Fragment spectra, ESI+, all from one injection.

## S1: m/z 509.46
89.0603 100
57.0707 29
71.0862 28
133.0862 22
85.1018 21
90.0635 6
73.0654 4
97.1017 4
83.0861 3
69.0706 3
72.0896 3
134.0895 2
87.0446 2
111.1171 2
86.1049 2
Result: Low-mass fragments fit 89.0603 C4H9O2+, 85.1018 C6H13+, 71.0862 C5H11+, 57.0707 C4H9+. Possible markers: 89.0603 (polyethylene glycol unit). Retention 522 s.

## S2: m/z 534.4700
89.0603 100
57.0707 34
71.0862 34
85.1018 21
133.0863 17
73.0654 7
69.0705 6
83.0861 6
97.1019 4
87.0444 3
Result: Low-mass fragments fit 89.0603 C4H9O2+, 85.1018 C6H13+, 83.0861 C6H11+, 73.0654 C4H9O+, 71.0862 C5H11+, 69.0705 C5H9+, 57.0707 C4H9+. Possible markers: 89.0603 (polyethylene glycol unit). Retention 522 s.

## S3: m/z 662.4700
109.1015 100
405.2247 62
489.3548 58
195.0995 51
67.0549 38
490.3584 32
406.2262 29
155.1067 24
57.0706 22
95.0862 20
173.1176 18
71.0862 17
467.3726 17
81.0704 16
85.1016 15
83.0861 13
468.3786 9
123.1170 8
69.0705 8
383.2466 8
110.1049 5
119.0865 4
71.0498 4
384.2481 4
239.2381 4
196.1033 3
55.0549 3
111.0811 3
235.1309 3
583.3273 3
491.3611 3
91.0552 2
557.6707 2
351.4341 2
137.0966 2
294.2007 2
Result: C37H66NaO8+; most likely C37H66O8 as [M+Na]+. No structure assigned. What was isolated is the M+1 isotope of that ion. Retention 524 s.

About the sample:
Sample origin: Euphorbiaceae
Instrument: Q-Exactive Plus
Preparation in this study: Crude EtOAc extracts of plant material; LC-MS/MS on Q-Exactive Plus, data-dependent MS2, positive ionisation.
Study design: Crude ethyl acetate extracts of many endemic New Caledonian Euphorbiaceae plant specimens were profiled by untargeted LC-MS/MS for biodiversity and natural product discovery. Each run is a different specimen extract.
Extract: ethyl acetate
Setting: New Caledonia
Material: plant crude extract
Method: Q-Exactive Plus, ddMS2, positive mode
Project: New Caledonian Euphorbiaceae part2
